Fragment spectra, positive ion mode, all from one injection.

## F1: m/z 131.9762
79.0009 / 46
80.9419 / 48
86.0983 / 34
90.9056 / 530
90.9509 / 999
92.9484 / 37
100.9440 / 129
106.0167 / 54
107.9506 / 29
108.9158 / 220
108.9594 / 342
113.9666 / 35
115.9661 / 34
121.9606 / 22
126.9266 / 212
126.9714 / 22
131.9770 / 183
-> Reads as inorganic or metal-containing ion. Observed at 450 s.

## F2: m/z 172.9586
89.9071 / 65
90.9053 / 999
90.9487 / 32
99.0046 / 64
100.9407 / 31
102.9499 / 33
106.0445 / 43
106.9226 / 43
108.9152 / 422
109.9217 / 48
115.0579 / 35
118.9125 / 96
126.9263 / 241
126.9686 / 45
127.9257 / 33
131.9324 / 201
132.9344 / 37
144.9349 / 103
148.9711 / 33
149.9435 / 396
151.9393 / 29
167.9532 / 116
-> Reads as inorganic or metal-containing ion. Observed at 470 s.

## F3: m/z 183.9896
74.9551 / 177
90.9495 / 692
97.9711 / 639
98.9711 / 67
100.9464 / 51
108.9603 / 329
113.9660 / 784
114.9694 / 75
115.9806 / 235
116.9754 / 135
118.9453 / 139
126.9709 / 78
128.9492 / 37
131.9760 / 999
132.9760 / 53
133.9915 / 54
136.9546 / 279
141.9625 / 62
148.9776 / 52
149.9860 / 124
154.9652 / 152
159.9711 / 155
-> Reads as inorganic or metal-containing ion. Observed at 470 s.

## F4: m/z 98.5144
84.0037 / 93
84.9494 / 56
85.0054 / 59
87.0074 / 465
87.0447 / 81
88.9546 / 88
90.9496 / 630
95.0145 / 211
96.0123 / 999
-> Not annotated. Observed at 454 s.

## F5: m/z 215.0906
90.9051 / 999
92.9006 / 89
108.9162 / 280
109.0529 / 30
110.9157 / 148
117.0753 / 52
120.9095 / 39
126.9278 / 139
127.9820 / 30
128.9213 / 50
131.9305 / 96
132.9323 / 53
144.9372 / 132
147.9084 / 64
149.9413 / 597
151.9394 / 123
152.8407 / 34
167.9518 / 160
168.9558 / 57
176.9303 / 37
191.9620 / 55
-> Reads as inorganic or metal-containing ion. Observed at 449 s.

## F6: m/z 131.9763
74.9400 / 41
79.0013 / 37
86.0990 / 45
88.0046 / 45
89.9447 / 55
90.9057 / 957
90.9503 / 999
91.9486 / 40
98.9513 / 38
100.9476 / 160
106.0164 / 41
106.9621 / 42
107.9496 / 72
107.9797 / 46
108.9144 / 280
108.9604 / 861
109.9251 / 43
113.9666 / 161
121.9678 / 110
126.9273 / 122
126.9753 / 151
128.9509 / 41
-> Reads as inorganic or metal-containing ion. Observed at 463 s.

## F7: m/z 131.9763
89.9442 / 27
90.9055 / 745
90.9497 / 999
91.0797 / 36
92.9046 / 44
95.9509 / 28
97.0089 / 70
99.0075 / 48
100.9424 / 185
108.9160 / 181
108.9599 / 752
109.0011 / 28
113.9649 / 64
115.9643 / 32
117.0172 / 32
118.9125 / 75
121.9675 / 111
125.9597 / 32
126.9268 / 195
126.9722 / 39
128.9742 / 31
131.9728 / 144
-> Reads as inorganic or metal-containing ion. Observed at 462 s.

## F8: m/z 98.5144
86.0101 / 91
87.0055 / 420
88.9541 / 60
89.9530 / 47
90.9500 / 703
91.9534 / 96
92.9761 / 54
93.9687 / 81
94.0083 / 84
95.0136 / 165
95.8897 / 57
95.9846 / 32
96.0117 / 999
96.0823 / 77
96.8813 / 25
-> Unassigned. Observed at 464 s.

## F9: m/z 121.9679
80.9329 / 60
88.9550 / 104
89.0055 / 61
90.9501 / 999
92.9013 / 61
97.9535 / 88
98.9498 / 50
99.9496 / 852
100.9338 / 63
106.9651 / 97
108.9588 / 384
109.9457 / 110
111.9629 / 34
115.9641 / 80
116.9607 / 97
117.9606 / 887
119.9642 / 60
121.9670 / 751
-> Reads as inorganic or metal-containing ion. Observed at 453 s.

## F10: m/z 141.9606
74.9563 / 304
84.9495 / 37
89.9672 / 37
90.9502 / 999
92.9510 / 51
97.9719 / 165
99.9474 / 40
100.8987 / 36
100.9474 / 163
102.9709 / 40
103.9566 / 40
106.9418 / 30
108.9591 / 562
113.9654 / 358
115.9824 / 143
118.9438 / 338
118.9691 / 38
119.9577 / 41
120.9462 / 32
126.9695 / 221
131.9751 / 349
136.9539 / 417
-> Reads as inorganic or metal-containing ion. Observed at 467 s.

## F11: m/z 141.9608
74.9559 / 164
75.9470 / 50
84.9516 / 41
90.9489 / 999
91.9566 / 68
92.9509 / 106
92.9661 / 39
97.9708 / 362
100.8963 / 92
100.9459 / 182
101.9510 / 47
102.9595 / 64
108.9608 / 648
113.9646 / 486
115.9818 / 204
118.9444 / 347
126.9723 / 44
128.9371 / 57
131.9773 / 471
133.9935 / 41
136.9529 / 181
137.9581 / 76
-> Reads as inorganic or metal-containing ion. Observed at 468 s.

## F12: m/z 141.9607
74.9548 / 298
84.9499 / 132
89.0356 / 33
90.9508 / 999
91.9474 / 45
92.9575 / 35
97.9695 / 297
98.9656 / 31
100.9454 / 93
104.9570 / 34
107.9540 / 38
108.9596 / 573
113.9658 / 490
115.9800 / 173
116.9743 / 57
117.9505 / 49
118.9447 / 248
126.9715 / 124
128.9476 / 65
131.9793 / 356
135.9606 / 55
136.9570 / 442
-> Reads as inorganic or metal-containing ion. Observed at 466 s.

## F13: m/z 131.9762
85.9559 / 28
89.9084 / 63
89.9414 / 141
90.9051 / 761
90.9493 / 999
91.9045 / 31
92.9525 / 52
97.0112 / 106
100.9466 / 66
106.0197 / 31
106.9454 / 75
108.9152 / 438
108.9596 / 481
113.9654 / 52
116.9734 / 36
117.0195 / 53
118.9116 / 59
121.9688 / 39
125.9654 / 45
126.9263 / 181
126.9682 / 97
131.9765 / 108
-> Reads as inorganic or metal-containing ion. Observed at 452 s.

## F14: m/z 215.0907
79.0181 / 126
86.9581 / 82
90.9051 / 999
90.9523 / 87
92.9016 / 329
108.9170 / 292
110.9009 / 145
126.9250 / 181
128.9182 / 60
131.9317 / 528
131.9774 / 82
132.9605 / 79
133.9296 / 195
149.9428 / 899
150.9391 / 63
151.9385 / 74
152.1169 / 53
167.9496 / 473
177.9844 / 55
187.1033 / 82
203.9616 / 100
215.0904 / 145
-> Reads as inorganic or metal-containing ion. Observed at 450 s.

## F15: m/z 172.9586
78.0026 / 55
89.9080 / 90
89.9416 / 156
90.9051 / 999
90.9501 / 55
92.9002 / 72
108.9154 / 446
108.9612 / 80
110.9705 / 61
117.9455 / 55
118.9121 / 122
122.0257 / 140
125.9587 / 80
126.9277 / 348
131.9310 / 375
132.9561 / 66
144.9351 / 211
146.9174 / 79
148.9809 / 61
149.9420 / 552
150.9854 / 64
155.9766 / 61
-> Reads as inorganic or metal-containing ion. Observed at 454 s.

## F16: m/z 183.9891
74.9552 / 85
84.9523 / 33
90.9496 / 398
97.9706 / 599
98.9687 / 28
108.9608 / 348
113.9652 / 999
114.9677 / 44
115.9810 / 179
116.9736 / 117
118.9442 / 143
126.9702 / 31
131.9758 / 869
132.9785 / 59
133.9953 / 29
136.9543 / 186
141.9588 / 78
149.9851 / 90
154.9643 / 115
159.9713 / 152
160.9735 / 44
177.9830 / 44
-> Reads as inorganic or metal-containing ion. Observed at 466 s.

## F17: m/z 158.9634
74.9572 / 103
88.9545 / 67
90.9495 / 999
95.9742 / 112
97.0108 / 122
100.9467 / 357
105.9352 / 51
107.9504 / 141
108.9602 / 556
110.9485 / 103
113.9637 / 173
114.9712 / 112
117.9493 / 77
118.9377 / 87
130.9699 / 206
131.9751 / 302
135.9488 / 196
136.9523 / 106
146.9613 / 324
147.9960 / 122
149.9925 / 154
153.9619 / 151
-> Reads as inorganic or metal-containing ion. Observed at 461 s.

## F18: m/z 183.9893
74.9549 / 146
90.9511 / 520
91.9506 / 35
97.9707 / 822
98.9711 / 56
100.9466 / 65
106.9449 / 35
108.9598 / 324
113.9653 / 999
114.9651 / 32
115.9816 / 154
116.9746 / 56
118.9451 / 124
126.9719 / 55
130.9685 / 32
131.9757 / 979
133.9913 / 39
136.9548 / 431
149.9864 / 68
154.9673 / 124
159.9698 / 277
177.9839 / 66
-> Reads as inorganic or metal-containing ion. Observed at 471 s.

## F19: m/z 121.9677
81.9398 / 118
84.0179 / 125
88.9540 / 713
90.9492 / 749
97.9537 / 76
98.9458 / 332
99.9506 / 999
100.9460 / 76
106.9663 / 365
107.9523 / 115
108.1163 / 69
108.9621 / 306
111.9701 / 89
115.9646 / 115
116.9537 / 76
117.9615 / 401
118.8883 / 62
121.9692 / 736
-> Reads as inorganic or metal-containing ion. Observed at 458 s.

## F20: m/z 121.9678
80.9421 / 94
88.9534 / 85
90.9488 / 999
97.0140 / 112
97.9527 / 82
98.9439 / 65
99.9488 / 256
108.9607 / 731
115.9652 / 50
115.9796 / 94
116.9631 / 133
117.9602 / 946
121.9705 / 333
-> Reads as inorganic or metal-containing ion. Observed at 457 s.

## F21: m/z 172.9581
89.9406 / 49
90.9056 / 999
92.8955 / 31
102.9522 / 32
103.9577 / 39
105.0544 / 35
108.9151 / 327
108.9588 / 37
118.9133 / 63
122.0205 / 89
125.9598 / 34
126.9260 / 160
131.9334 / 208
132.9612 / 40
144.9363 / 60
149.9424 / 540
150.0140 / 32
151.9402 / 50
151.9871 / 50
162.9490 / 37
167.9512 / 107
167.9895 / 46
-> Reads as inorganic or metal-containing ion. Observed at 467 s.

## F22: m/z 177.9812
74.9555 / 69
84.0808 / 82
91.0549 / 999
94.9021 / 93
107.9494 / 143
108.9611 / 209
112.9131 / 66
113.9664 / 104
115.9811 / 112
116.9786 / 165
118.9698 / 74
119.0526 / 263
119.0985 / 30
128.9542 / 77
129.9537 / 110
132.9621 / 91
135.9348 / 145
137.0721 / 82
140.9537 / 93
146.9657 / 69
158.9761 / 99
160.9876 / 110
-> Precursor loses C3H6 to 135.9348. Observed at 465 s.

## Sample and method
The study covers: Mus musculus, Trypanosoma cruzi
Instrument: maXis
Study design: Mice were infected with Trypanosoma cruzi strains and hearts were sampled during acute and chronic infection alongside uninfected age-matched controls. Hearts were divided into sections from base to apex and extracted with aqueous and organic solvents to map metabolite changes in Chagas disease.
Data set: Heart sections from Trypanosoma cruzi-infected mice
